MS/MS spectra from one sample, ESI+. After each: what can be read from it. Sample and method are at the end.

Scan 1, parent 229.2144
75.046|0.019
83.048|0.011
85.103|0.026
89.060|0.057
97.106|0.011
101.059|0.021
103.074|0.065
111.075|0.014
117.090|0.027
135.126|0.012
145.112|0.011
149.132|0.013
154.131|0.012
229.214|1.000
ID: The ion is C14H29O2+. Observed at 419 s.

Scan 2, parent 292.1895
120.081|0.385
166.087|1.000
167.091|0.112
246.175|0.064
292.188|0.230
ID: Likely formula C17H25NO3 ([M+H]+, ion C17H26NO3+). Class: Carboxylic acids and derivatives. This scan alone may not settle the call. Confidence 0.92. Observed at 302 s.
Annotated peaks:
- m/z 292.188 C17H26NO3+ precursor
- m/z 166.087 C9H12NO2+ (C8H14O lost)
- m/z 120.081 C8H10N+ (C9H16O3 lost)
Chance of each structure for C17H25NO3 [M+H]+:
- Phe-C8:0, CCCCCCCC(=O)NC(Cc1ccccc1)C(=O)O 0.17
- not listed 0.83

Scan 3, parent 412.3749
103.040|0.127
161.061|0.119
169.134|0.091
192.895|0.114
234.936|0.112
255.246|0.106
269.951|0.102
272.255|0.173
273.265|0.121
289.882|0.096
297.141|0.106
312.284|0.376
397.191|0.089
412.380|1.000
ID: The ion is C25H50NO3+. This scan alone may not settle the call. Observed at 361 s.

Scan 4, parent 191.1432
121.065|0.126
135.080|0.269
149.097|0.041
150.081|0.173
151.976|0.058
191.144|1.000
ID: Likely formula C13H18O ([M+H]+, ion C13H19O+). Confidence 0.71. Observed at 302 s.
Annotated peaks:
- m/z 191.144 C13H19O+ precursor
- m/z 149.097 C10H13O+ (C3H6 lost)
- m/z 135.080 C9H11O+ (C4H8 lost)
- m/z 121.065 C8H9O+ (C5H10 lost)
Chance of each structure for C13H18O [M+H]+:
- Cc1cc(O)c(C)c2c1CCCC2C (in silico) 0.07
- 3,3,4,6-tetramethyl-1,2-dihydroinden-5-ol, Cc1cc2c(c(C)c1O)C(C)(C)CC2 0.06
- 3,4,8-trimethyl-5,6,7,8-tetrahydronaphthalen-2-ol, Cc1c(O)cc2c(c1C)CCCC2C 0.04
- not listed 0.83

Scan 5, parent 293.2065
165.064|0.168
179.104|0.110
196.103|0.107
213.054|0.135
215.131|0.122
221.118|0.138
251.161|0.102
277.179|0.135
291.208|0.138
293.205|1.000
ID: Ion formula probably C16H30NaO3+. This ion alone may not settle the call. Observed at 358 s.

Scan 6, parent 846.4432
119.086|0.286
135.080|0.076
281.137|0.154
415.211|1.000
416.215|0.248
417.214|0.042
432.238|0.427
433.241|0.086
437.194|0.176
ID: Ion formula probably C48H64NO12+. This ion alone may not settle the call. Confidence 0.74. Observed at 313 s.
Annotated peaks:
- m/z 432.238 C24H34NO6+
- m/z 415.211 C24H31O6+
- m/z 281.137 C15H21O5+
- m/z 135.080 C9H11O+
- m/z 119.086 C9H11+

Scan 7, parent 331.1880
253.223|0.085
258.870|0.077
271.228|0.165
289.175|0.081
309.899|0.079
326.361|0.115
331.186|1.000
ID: Ion formula probably C18H28NaO4+. This ion alone may not settle the call. Observed at 356 s.

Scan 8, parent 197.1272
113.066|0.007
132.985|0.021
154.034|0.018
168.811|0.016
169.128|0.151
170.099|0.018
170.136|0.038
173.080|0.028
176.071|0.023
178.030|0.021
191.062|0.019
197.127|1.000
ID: Ion formula probably C10H17N2O2+. This scan alone may not settle the call. Observed at 327 s.

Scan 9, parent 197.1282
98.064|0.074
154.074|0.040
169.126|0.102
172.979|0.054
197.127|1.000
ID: Ion formula probably C10H17N2O2+. This scan alone may not settle the call. Observed at 416 s.

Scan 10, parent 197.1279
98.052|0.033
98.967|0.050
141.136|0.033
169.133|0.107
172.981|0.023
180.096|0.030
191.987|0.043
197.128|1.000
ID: Ion formula probably C10H17N2O2+. Observed at 341 s.

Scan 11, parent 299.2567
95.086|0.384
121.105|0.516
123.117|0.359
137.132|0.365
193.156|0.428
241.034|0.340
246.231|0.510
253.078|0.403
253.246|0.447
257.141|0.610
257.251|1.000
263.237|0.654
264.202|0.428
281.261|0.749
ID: Mass differences fit 2 H2O to 263.237. Small ions: 123.117 C9H15+. Observed at 393 s.

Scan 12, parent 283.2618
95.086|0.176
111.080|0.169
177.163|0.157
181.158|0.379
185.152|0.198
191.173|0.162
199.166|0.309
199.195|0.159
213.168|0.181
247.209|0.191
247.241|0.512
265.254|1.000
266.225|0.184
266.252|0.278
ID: The ion is C18H35O2+. Much of the strong signal is not assigned to this ion. Observed at 382 s.

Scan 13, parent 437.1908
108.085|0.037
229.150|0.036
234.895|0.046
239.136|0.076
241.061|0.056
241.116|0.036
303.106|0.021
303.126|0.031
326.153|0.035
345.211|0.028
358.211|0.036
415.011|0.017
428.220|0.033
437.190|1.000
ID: Ion formula probably C24H30NaO6+. This ion alone may not settle the call. Observed at 311 s.

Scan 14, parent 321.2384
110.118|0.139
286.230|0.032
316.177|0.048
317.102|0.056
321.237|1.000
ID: Ion formula probably C18H34NaO3+. This ion alone may not settle the call. Observed at 393 s.

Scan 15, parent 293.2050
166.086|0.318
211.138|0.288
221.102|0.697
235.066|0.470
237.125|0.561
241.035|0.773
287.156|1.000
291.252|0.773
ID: Ion formula probably C16H30NaO3+. This ion alone may not settle the call. Observed at 356 s.

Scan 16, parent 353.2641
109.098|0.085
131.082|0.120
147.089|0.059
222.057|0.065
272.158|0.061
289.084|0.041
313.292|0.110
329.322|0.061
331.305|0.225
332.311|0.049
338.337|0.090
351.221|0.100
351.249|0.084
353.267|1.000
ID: The ion is C19H38NaO4+. This ion alone may not settle the call. Observed at 431 s.

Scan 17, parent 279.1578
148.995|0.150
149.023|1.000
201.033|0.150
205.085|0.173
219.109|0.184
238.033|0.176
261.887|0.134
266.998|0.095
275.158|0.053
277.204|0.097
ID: Tentatively Dibutyl phthalate, CCCCOC(=O)c1ccccc1C(=O)OCCCC or a related isomer (C16H22O4, [M+H]+). Class: Benzene and substituted derivatives. Confidence 0.53. Observed at 378 s.
Annotated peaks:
- m/z 205.085 C12H13O3+ (C4H10O lost)
- m/z 149.023 C8H5O3+ (C8H18O lost)
Chance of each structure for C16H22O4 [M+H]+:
- Dibutyl phthalate, CCCCOC(=O)c1ccccc1C(=O)OCCCC 0.53
- Butyl isobutyl phthalate, CCCCOC(=O)c1ccccc1C(=O)OCC(C)C 0.08
- not listed 0.39

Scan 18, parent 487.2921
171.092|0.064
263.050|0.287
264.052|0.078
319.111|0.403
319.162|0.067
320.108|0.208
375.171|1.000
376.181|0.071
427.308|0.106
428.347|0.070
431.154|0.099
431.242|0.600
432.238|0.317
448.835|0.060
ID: [M+H]+ of C29H43O4P; best candidate, uncertain: CC(C)(C)c1cc2c(c(C(C)(C)C)c1)OP(=O)(O)Oc1c(cc(C(C)(C)C)cc1C(C)(C)C)C2. Class: Organic phosphoric acids and derivatives. Confidence 0.54. Observed at 413 s.
Annotated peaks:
- m/z 375.171 C21H28O4P+ (C8H16 lost)
- m/z 319.111 C17H20O4P+ (C12H24 lost)
Chance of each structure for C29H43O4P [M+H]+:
- CC(C)(C)c1cc2c(c(C(C)(C)C)c1)OP(=O)(O)Oc1c(cc(C(C)(C)C)cc1C(C)(C)C)C2 0.54
- COP1(=O)Oc2c(cc(C(C)(C)C)cc2C(C)(C)C)-c2cc(C(C)(C)C)cc(C(C)(C)C)c2O1 0.03
- CC(C)(C)c1cc(C(C)(C)C)c2cc1Cc1cc(c(C(C)(C)C)cc1C(C)(C)C)OP(=O)(O)O2 0.03
- not listed 0.40

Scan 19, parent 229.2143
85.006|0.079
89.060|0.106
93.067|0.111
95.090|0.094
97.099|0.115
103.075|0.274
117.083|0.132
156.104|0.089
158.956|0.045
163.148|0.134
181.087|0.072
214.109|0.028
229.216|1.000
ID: Ion formula probably C14H29O2+. Observed at 419 s.

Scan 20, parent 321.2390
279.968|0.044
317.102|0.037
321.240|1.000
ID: Ion formula probably C20H33O3+. This scan alone may not settle the call. Observed at 400 s.

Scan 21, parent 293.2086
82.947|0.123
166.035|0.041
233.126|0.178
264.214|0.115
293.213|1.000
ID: Ion formula probably C18H29O3+. This scan alone may not settle the call. Observed at 357 s.

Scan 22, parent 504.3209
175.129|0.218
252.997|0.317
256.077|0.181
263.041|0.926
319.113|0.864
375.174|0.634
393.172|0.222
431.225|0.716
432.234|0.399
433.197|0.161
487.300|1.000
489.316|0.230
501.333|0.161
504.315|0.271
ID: Ion formula probably C29H47NO4P+. This ion alone may not settle the call. Observed at 415 s.

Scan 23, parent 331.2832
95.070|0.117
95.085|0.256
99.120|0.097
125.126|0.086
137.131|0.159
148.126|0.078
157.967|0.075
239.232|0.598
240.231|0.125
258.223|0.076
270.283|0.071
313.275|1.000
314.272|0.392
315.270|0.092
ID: A weak lead: MG 16:0, C19H38O4, [M+H]+. Confidence 0.60. Observed at 427 s.
Annotated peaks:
- m/z 313.275 C19H37O3+ (H2O lost)
- m/z 137.131 C10H17+ (C9H22O4 lost)
- m/z 95.085 C7H11+

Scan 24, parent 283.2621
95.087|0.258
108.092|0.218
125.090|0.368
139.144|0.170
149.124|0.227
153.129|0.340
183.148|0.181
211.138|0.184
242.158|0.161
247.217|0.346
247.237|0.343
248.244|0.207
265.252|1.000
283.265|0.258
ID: Ion formula probably C18H35O2+. Much of the strong signal is not assigned to this ion. Observed at 384 s.

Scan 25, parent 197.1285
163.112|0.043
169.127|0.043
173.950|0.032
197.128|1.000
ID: Ion formula probably C10H17N2O2+. This scan alone may not settle the call. Observed at 394 s.

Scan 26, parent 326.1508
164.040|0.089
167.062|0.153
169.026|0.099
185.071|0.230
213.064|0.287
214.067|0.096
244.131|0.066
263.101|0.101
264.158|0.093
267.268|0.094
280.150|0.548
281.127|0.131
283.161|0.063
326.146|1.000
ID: Likely formula C18H19N3O3 ([M+H]+, ion C18H20N3O3+). This scan alone may not settle the call. Confidence 0.77. Observed at 317 s.
Annotated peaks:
- m/z 326.146 C18H20N3O3+ precursor
- m/z 281.127 C17H17N2O2+ (CH3NO lost)
- m/z 244.131 C15H18NO2+ (C3H2N2O lost)
- m/z 213.064 C12H9N2O2+ (C6H11NO lost)
- m/z 185.071 C11H9N2O+ (C7H11NO2 lost)
- m/z 167.062 C11H7N2+ (C7H13NO3 lost)

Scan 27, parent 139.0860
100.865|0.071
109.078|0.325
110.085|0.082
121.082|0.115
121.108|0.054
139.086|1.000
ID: The ion is C7H11N2O+. This scan alone may not settle the call. Observed at 353 s.

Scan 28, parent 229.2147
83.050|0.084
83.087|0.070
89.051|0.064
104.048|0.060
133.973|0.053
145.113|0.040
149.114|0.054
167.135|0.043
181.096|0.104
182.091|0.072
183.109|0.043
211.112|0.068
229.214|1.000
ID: Ion formula probably C14H29O2+. This scan alone may not settle the call. Observed at 422 s.

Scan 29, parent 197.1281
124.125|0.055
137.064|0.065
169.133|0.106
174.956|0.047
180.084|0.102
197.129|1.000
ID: Ion formula probably C10H17N2O2+. This scan alone may not settle the call. Observed at 395 s.

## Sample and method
Organism: Staphylococcus hominis
Mass spectrometer: maXis
Run details: medium: Tryptic Soy Broth; setting: healthy human skin isolate; material: bacterial culture supernatant extract; extract: methanol
Data set: Staphylococcus healthy skin isolates
